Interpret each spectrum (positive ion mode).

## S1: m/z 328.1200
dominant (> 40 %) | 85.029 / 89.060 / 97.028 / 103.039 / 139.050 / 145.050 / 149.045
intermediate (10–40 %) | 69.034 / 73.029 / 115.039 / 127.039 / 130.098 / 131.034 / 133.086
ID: By mass alone: 103.039 C4H7O3+, 89.060 C4H9O2+, 85.029 C4H5O2+, 73.029 C3H5O2+, 69.034 C4H5O+. Commonly read as 89.060 (polyethylene glycol unit), though other structures fit. No confident formula. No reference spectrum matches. Retention time: 21 s.

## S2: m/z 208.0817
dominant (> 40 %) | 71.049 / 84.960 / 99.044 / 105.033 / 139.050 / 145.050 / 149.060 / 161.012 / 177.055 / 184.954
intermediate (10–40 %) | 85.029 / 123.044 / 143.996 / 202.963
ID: Peaks explained: 145.050 C6H9O4+, 99.044 C5H7O2+, 85.029 C4H5O2+, 71.049 C4H7O+. C7H14NO6+; most likely C7H10O6 as [M+NH4]+. No structure assigned. Retention time: 26 s.

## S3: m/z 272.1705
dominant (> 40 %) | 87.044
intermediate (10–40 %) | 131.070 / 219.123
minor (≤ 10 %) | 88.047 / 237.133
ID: Main product ions: 219.123 C10H19O5+, 131.070 C6H11O3+, 87.044 C4H7O2+. C10H26NO7+; most likely C10H22O7 as [M+NH4]+. No structure assigned. Confidence 0.82. Retention time: 43 s.

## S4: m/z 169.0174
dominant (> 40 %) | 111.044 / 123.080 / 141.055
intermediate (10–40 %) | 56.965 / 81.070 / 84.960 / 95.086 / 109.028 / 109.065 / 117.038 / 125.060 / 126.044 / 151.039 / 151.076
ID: No confident formula. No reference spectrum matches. Retention time: 48 s.

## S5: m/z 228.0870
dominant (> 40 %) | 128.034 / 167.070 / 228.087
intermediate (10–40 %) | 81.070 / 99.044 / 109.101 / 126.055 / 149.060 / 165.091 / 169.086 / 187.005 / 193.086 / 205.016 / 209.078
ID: Losses from the precursor: C5H7NO3 to 99.044. By mass alone: 128.034 C5H6NO3+, 81.070 C6H9+. No confident formula. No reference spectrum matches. Retention time: 55 s.

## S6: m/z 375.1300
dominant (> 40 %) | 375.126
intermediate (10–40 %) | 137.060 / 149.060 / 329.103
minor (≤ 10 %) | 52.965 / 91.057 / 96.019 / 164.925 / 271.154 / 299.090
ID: By mass alone: 96.019 C3H2N3O+. Formula candidates: C17H19N4O6+, score 0.35. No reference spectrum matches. Retention time: 77 s.

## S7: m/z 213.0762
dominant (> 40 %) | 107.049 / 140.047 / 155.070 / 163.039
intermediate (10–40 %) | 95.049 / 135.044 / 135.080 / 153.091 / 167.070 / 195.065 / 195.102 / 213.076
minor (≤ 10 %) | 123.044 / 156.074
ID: Losses from the precursor: H2O to 195.065, CH2O2 to 167.070. Fragments: 167.070 C9H11O3+, 163.039 C9H7O3+, 155.070 C8H11O3+, 107.049 C7H7O+. [M+H]+ of C10H12O5; best candidate, uncertain: Danielone, COc1cc(C(=O)CO)cc(OC)c1O. Confidence 0.66. Retention time: 99 s.
Candidates for C10H12O5 [M+H]+, with the chance of each: Danielone, COc1cc(C(=O)CO)cc(OC)c1O (0.66) | none of these (0.34)

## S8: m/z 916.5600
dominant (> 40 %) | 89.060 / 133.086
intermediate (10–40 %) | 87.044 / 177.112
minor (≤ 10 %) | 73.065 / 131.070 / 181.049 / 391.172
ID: By mass alone: 89.060 C4H9O2+, 87.044 C4H7O2+. Commonly read as 89.060 (polyethylene glycol unit), though other structures fit. No confident formula. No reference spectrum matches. Retention time: 143 s.

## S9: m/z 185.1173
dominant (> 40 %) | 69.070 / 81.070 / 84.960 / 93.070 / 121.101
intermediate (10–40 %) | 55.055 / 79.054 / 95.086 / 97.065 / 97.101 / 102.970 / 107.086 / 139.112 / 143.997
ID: Losses from the precursor: CH2O2 to 139.112, CH2O2 + H2O to 121.101. Main product ions: 121.101 C9H13+, 69.070 C5H9+. C10H17O3+; most likely C10H16O3 as [M+H]+. No structure assigned. Confidence 0.73. Retention time: 157 s.
Candidates, with the chance of each: Sebacic acid, O=C(O)CCCCCCCCC(=O)O as [M+H-H2O]+ (0.07) | oxacycloundecane-2,3-dione, O=C1CCCCCCCCOC1=O as [M+H]+ (0.07) | 9-methyloxecane-2,8-dione, CC1COC(=O)CCCCCC1=O as [M+H]+ (0.05) | oxacycloundecane-2,11-dione, O=C1CCCCCCCCC(=O)O1 as [M+H]+ (0.04) | 3-pentyloxane-2,6-dione, CCCCCC1CCC(=O)OC1=O as [M+H]+ (0.03) | none of these (0.74)

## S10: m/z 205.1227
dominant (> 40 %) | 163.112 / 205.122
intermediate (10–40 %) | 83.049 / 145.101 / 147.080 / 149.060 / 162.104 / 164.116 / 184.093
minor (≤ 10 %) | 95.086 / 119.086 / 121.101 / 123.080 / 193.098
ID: Losses from the precursor: C2H2O to 163.112, C4H8 to 149.060, C2H4O2 to 145.101. Best ion formula, uncertain: C13H17O2+. Confidence 0.63. Retention time: 167 s.
Candidates for C13H16O2 [M+H]+, with the chance of each: CC(=O)C=C=C1C(C)=CC(=O)CC1(C)C (0.10) | none of these (0.90)

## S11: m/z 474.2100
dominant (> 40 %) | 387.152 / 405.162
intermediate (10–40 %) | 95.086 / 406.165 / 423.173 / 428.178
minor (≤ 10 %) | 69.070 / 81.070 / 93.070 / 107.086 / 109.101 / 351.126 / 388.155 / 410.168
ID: By mass alone: 109.101 C8H13+, 107.086 C8H11+, 95.086 C7H11+, 93.070 C7H9+, 81.070 C6H9+. No confident formula. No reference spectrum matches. Retention time: 247 s.

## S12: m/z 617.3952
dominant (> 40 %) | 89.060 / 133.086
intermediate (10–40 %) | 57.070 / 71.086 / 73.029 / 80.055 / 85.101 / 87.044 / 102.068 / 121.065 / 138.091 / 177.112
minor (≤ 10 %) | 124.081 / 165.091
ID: By mass alone: 89.060 C4H9O2+, 87.044 C4H7O2+, 85.101 C6H13+, 73.029 C3H5O2+, 71.086 C5H11+. Commonly read as 89.060 (polyethylene glycol unit), though other structures fit. No confident formula. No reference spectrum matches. Retention time: 260 s.

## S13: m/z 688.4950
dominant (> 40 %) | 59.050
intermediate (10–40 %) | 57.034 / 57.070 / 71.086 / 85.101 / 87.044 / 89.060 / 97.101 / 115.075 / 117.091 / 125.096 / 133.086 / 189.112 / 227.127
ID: Assigned ions: 227.127 C12H19O4+, 117.091 C6H13O2+, 59.050 C3H7O+, 57.034 C3H5O+. Best ion formula, uncertain: C37H70NO10+. Retention time: 334 s.

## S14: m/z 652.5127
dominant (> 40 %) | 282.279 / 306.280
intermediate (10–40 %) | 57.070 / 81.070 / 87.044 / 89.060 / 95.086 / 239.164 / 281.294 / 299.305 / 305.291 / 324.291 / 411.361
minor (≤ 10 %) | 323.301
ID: Fragments: 324.291 C20H38NO2+, 306.280 C20H36NO+, 282.279 C18H36NO+, 239.164 C14H23O3+, 95.086 C7H11+, 81.070 C6H9+. Best ion formula, uncertain: C38H70NO7+. Confidence 0.58. Retention time: 355 s.

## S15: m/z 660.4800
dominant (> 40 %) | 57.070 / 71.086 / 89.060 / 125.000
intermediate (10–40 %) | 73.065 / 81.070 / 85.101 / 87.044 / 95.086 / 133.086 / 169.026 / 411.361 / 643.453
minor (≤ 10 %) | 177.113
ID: Losses from the precursor: NH3 to 643.453. Fragments: 125.000 C2H6O4P+, 89.060 C4H9O2+. C32H71NO10P+; most likely C32H67O10P as [M+NH4]+. No structure assigned. Confidence 0.75. Retention time: 360 s.
Candidates for C32H67O10P [M+NH4]+, with the chance of each: bis[2-[2-(2-decoxyethoxy)ethoxy]ethyl] hydrogen phosphate, CCCCCCCCCCOCCOCCOCCOP(=O)(O)OCCOCCOCCOCCCCCCCCCC (0.43) | none of these (0.57)

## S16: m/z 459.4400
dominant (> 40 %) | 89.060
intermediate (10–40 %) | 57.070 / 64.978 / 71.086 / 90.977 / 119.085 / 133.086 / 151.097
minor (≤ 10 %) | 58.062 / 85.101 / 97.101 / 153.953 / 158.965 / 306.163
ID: Fragments: 151.097 C6H15O4+, 119.085 C9H11+, 57.070 C4H9+. C28H59O4+; most likely C28H58O4 as [M+H]+. No structure assigned. Likely class: Organooxygen compounds. Confidence 0.85. Retention time: 403 s.
Candidates for C28H58O4 [M+H]+, with the chance of each: 2-[2-(2-docosoxyethoxy)ethoxy]ethanol, CCCCCCCCCCCCCCCCCCCCCCOCCOCCOCCO (0.46) | 1-[2-[2-(2-undecoxyethoxy)ethoxy]ethoxy]undecane, CCCCCCCCCCCOCCOCCOCCOCCCCCCCCCCC (0.13) | 1-[2-[2-(2-decoxyethoxy)ethoxy]ethoxy]dodecane, CCCCCCCCCCCCOCCOCCOCCOCCCCCCCCCC (0.05) | 1-[2-[2-(2-butoxyethoxy)ethoxy]ethoxy]octadecane, CCCCCCCCCCCCCCCCCCOCCOCCOCCOCCCC (0.04) | none of these (0.32)

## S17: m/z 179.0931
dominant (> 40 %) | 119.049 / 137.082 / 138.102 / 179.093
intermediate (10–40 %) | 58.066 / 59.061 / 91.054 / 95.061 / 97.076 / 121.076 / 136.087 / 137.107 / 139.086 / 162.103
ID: Losses from the precursor: C2H2O to 137.082, HNCO to 136.087. C8H11N4O+; most likely C8H10N4O as [M+H]+. No structure assigned. A better scan would help confirm this. Confidence 0.70. Retention time: 426 s.

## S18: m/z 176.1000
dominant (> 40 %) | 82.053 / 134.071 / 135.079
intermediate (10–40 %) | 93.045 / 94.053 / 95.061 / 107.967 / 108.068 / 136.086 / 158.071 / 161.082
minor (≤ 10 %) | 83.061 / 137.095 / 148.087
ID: No confident formula. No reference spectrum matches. Retention time: 455 s.

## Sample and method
Source: Homo sapiens
Instrument: Q Exactive
Method: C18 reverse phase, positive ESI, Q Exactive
Material: arm skin swab
Time: day 8
Extract: ethanol-water (9:1)
